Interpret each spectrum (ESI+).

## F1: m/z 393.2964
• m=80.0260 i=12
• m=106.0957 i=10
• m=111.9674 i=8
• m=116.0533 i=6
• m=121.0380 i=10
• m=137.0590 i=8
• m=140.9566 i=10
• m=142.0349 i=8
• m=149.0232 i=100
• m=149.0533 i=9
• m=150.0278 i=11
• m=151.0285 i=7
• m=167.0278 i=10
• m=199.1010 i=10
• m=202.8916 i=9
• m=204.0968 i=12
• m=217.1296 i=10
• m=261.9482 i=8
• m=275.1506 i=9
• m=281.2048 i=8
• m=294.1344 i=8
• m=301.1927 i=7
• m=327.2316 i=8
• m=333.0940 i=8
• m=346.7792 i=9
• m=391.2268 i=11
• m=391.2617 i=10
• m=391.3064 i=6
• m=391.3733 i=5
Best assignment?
Ion formula C22H42NaO4+; adduct and structure open. A better scan would help confirm this. Retention time: 589 s.

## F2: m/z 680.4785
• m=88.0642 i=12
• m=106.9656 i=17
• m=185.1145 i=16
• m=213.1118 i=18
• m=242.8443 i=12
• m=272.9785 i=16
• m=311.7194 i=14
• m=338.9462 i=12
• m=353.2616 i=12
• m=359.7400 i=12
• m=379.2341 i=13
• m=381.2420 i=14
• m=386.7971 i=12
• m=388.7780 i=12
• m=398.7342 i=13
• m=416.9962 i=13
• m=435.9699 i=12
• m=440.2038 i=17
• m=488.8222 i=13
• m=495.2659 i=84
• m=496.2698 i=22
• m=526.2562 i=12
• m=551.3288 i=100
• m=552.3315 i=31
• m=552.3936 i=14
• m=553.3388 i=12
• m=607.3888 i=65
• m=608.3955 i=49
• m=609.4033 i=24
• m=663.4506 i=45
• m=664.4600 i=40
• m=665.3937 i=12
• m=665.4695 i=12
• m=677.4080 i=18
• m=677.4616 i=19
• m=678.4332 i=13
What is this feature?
[M+NH4]+ of C42H63O4P; best candidate, uncertain: Tris(2,4-di-tert-butylphenyl)phosphate, CC(C)(C)c1ccc(OP(=O)(Oc2ccc(C(C)(C)C)cc2C(C)(C)C)Oc2ccc(C(C)(C)C)cc2C(C)(C)C)c(C(C)(C)C)c1. Confidence 0.55. Retention time: 573 s.
Chance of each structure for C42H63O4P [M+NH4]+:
  0.55 Tris(2,4-di-tert-butylphenyl)phosphate, CC(C)(C)c1ccc(OP(=O)(Oc2ccc(C(C)(C)C)cc2C(C)(C)C)Oc2ccc(C(C)(C)C)cc2C(C)(C)C)c(C(C)(C)C)c1
  0.45 something else
Annotated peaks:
  495.2659 C30H40O4P+
  551.3288 C34H48O4P+
  553.3388 C34H50O4P+
  607.3888 C38H56O4P+
  609.4033 C38H58O4P+
  663.4506 C42H64O4P+

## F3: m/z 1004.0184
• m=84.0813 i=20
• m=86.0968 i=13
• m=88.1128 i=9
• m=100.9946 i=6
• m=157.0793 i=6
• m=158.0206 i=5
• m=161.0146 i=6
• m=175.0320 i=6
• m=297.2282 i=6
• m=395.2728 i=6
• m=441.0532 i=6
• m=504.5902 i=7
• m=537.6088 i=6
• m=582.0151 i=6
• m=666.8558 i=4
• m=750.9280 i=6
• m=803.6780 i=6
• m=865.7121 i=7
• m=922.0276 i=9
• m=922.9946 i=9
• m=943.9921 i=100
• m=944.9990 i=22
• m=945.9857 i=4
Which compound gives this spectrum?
Precursor loses C2H4O2 to 943.9921. No confident formula. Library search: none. Retention time: 46 s.

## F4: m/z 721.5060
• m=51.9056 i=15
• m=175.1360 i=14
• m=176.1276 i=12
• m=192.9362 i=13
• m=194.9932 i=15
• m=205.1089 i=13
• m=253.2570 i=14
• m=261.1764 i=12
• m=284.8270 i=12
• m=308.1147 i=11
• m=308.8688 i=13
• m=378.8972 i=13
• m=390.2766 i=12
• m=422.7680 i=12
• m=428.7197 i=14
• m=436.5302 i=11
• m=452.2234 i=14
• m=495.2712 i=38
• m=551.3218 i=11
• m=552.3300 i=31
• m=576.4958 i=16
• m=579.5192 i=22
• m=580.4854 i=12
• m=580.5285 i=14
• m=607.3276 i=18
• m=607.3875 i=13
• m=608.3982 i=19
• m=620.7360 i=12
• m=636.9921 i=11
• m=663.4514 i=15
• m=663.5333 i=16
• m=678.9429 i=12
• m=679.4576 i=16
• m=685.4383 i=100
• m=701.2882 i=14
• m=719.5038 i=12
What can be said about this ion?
Precursor loses C3H6 to 679.4576, C2H8NO4P to 580.4854. No confident formula. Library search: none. Retention time: 567 s.

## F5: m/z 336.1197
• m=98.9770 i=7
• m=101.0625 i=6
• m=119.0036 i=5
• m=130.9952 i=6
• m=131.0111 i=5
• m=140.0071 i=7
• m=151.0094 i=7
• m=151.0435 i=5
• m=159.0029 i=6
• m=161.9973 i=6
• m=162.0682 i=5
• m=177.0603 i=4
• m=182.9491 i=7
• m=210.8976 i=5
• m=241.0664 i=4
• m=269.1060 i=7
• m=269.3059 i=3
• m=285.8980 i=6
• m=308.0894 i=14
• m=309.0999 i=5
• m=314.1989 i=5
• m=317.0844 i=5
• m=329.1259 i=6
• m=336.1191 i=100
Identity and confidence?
Ion formula C18H19NNaO4+; adduct and structure open. Another ion of the same compound would help confirm this. Retention time: 355 s.

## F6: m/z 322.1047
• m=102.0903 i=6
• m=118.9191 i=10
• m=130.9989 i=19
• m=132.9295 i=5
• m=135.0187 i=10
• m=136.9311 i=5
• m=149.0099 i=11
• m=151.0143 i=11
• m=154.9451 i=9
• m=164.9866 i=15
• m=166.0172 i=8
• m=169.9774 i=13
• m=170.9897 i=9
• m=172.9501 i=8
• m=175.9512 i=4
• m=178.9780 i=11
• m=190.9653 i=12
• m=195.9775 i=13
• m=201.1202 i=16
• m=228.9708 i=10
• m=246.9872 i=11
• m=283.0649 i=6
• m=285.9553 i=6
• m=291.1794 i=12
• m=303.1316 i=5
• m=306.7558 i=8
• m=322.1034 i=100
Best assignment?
Ion formula C17H17NNaO4+; adduct and structure open. Another ion of the same compound would help confirm this. Retention time: 333 s.

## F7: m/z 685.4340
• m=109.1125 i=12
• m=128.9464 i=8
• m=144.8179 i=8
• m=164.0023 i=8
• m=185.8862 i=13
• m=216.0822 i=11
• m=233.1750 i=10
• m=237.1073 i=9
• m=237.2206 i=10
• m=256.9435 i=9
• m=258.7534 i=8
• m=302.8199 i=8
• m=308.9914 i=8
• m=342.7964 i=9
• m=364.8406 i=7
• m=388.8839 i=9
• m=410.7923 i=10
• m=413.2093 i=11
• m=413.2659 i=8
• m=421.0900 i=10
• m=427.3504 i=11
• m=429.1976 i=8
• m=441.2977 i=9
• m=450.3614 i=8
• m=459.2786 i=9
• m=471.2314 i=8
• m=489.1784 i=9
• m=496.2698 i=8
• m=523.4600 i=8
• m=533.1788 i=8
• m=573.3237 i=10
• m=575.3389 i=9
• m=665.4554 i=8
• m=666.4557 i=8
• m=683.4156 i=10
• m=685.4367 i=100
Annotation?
Ion formula C42H63NaO4P+; adduct and structure open. Another ion of the same compound would help confirm this. Retention time: 519 s.

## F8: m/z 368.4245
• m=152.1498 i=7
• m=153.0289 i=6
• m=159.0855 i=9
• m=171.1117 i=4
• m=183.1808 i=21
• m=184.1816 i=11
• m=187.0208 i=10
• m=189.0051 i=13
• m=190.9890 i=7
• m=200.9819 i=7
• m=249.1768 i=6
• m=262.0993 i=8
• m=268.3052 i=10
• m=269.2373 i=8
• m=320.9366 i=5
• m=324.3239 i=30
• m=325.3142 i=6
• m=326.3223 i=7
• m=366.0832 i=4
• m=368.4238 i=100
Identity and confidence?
Best ion formula, uncertain: C25H54N+. A better scan would help confirm this. Retention time: 512 s.

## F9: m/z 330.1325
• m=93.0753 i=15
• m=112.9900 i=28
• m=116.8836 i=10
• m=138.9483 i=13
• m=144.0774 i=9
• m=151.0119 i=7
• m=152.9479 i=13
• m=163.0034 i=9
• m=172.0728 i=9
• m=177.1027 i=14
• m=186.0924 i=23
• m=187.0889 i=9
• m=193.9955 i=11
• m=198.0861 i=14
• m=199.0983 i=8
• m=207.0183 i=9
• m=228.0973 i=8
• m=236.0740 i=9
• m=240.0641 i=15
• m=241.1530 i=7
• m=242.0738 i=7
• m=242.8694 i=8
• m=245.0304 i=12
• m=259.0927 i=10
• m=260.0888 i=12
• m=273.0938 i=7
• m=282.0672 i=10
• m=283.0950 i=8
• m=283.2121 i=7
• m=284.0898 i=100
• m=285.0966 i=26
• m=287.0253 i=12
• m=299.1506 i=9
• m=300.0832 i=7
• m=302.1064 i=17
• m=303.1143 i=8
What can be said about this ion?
Best ion formula, uncertain: C18H20NO5+. Retention time: 298 s.

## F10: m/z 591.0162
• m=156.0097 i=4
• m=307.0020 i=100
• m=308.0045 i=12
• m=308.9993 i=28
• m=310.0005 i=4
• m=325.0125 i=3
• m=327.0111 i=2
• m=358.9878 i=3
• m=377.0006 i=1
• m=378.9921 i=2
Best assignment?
Ion formula C20H18Cl2N8NaO4S2+; adduct and structure open. Retention time: 223 s.

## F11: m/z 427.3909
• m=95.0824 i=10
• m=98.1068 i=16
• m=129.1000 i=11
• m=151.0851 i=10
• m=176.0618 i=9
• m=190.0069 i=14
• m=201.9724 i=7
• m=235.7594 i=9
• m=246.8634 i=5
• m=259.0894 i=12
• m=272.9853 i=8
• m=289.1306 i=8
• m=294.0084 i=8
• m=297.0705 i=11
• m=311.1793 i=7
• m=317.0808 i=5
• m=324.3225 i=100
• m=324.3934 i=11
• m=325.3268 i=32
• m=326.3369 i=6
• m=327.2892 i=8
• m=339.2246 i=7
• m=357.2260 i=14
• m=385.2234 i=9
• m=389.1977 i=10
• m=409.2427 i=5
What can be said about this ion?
Ion formula C25H51N2O3+; adduct and structure open. A better scan would help confirm this. Some main peaks are unassigned, so the spectrum may be mixed. Retention time: 446 s.

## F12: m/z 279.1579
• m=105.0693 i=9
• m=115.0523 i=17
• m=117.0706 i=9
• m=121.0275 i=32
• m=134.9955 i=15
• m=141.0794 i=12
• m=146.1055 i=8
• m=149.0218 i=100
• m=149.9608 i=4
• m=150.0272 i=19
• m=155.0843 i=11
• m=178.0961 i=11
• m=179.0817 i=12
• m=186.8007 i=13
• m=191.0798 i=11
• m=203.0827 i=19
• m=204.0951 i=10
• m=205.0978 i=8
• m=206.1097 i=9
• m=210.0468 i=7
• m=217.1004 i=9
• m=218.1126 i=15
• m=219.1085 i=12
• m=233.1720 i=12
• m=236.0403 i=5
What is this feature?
Ion C16H23O4+, likely [M+H]+ of C16H22O4; structure open. Some main peaks are unassigned, so the spectrum may be mixed. Retention time: 449 s.

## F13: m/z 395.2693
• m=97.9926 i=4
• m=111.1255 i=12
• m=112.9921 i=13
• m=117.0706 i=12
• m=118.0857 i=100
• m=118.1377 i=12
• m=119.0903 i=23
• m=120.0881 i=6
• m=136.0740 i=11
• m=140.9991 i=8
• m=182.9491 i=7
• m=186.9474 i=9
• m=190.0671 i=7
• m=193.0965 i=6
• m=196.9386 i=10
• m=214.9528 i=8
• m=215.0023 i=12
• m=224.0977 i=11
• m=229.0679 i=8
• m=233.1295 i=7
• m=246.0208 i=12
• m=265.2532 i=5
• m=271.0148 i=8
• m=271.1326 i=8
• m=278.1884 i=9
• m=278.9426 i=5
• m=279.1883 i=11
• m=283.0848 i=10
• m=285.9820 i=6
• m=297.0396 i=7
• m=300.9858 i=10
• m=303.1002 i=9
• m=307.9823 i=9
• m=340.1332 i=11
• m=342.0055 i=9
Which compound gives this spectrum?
Best ion formula, uncertain: C25H35N2O2+. Retention time: 301 s.

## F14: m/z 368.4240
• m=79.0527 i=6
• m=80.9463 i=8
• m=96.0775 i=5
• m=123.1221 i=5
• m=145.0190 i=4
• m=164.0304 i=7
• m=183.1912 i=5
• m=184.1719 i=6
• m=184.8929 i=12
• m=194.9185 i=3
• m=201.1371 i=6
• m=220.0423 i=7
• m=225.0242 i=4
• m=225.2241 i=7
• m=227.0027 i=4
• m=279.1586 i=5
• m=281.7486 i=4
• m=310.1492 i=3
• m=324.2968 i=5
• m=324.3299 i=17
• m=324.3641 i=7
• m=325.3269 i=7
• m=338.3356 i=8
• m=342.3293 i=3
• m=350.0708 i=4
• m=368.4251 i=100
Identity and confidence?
Best ion formula, uncertain: C25H54N+. A better scan would help confirm this. Retention time: 543 s.

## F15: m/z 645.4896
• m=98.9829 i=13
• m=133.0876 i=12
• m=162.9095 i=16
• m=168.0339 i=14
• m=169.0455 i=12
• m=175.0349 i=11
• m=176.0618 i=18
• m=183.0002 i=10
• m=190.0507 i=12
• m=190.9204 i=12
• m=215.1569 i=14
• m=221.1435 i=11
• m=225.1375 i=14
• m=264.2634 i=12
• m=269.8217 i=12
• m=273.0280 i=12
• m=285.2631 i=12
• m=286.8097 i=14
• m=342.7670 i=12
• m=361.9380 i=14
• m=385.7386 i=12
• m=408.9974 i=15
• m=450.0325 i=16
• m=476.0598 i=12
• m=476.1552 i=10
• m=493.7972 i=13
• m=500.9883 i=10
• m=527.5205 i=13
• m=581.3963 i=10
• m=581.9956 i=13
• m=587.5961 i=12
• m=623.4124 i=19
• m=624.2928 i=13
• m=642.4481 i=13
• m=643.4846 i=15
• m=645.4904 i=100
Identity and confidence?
Best ion formula, uncertain: C34H70NaO9+. Another ion of the same compound would help confirm this. Some main peaks are unassigned, so the spectrum may be mixed. Retention time: 603 s.

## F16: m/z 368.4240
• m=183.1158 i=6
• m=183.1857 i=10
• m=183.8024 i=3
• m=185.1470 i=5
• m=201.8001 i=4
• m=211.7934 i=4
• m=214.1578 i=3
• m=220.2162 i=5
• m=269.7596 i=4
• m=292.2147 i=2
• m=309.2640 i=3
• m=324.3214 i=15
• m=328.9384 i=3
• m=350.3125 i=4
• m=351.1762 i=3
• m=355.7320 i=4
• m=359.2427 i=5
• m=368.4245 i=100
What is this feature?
Best ion formula, uncertain: C25H54N+. A better scan would help confirm this. Retention time: 578 s.

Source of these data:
Organism listed for the study: Homo sapiens
Mass spectrometer: maXis
Study design: Clinical bacterial isolates from cystic fibrosis patients were grown on Todd Hewitt agar and profiled by LC-MS. Runs include isolates of several species plus blanks and mixed controls.
Preparation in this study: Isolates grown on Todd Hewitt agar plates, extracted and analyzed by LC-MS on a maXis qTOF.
Project: CF Strains Todd Hewitt Agar
